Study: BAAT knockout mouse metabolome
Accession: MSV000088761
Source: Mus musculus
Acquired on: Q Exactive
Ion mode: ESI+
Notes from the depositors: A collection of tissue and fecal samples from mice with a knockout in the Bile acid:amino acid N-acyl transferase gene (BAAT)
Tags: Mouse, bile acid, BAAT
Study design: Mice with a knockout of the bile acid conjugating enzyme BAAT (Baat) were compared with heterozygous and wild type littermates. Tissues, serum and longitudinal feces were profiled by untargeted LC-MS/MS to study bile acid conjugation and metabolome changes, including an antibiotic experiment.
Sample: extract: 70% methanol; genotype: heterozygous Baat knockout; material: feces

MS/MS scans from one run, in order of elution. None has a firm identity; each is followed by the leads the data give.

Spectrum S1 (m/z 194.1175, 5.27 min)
135.0439=100.0 (C8H7O2+ (loss of C3H9N)); 194.1172=80.8 (C11H16NO2+ (precursor)); 58.0653=21.4 (C3H8N+); 107.0489=15.0 (C7H7O+ (loss of C4H9NO)); 149.0596=11.9 (C9H9O2+ (loss of C2H7N))
156.0650=5.0; 148.1121=4.0; 71.0672=3.6; 84.9153=3.2
Annotation: [M]+ of C11H16NO2; best candidate, uncertain: (4-carboxyphenyl)methyl-trimethylazanium, C[N+](C)(C)Cc1ccc(C(=O)O)cc1. (p = 0.56).
Ranked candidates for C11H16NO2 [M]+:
  (4-carboxyphenyl)methyl-trimethylazanium, C[N+](C)(C)Cc1ccc(C(=O)O)cc1 (56%)
  (3-carboxyphenyl)methyl-trimethylazanium, C[N+](C)(C)Cc1cccc(C(=O)O)c1 (6%)
  other (38%)

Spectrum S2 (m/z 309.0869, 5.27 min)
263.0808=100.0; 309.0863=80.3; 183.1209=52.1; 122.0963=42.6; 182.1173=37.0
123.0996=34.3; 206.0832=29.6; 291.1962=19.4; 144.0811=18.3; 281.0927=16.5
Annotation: Tentatively Flazin, O=C(O)c1cc2c([nH]c3ccccc32)c(-c2ccc(CO)o2)n1 or a related isomer (C17H12N2O4, [M+H]+).

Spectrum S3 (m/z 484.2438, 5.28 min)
359.1594=100.0 (C19H23N2O5+); 331.1650=31.8 (C18H23N2O4+); 152.0704=19.6 (C8H10NO2+); 271.1429=16.4 (C16H19N2O2+); 110.0598=12.4 (C6H8NO+)
180.1017=10.5 (C10H14NO2+); 166.0859=8.0 (C9H12NO2+); 484.2437=7.7 (C26H34N3O6+ (precursor)); 91.0661=7.5; 83.0854=6.8 (C6H11+)
Annotation: Ion C26H34N3O6+, likely [M+H]+ of C26H33N3O6; structure open. Class: Tetrapyrroles and derivatives. (p = 0.86)

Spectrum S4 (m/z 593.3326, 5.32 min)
593.3329=100.0 (C33H45N4O6+ (precursor)); 344.1722=85.2 (C19H24N2O4+•); 343.1650=57.5 (C19H23N2O4+); 285.1591=35.0 (C17H21N2O2+); 164.0705=12.9 (C9H10NO2+)
211.1223=12.8 (C14H15N2+); 469.2555=12.0 (C26H35N3O5+•); 136.0758=10.7 (C8H10NO+); 468.2487=10.7 (C26H34N3O5+); 270.1354=9.2 (C16H18N2O2+•)
Annotation: Ion C33H45N4O6+, likely [M+H]+ of C33H44N4O6; structure open. Class: Tetrapyrroles and derivatives. (p = 0.73).
Ranked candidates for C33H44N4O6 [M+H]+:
  CCC1=C(C)C(CC2=NC(=Cc3[nH]c(CC4NC(=O)C(C)C4CC)c(C)c3CCC(=O)O)C(CCC(=O)O)=C2C)NC1=O (in silico) (17%)
  other (83%)

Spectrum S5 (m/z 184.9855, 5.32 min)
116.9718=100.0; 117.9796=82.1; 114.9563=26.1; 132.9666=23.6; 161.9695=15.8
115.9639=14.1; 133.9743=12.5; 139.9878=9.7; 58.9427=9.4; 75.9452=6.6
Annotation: Reads as inorganic or metal-containing ion. (p = 0.80)

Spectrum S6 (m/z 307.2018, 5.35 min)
182.1174=100.0 (C10H16NO2+); 122.0963=78.2 (C8H12N+); 307.2016=21.0 (C17H27N2O3+ (precursor)); 247.1804=18.9 (C15H23N2O+ (loss of C2H4O2)); 83.0854=15.4 (C6H11+)
164.1070=14.8 (C10H14NO+); 55.0544=10.0 (C4H7+); 126.0912=7.3 (C7H12NO+); 119.0853=3.2; 108.0806=3.2
Annotation: Ion formula probably C17H27N2O3+. (p = 0.51)

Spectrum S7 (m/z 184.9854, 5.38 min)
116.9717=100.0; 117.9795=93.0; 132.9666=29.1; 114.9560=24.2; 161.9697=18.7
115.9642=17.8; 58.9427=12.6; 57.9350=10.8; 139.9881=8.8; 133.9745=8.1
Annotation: Reads as inorganic or metal-containing ion. (p = 0.80)

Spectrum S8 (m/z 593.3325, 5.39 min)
344.1725=100.0 (C19H24N2O4+•); 593.3305=97.1 (C33H45N4O6+ (precursor)); 343.1650=59.8 (C19H23N2O4+); 285.1597=33.0 (C17H21N2O2+); 180.1017=26.8 (C10H14NO2+)
468.2458=19.5; 211.1232=17.2 (C14H15N2+); 303.1683=13.7; 164.0704=13.1 (C9H10NO2+); 136.0755=12.1 (C8H10NO+)
Annotation: Ion C33H45N4O6+, likely [M+H]+ of C33H44N4O6; structure open. Class: Tetrapyrroles and derivatives. (p = 0.73).
Ranked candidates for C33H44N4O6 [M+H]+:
  CCC1=C(C)C(CC2=NC(=Cc3[nH]c(CC4NC(=O)C(C)C4CC)c(C)c3CCC(=O)O)C(CCC(=O)O)=C2C)NC1=O (in silico) (17%)
  other (83%)
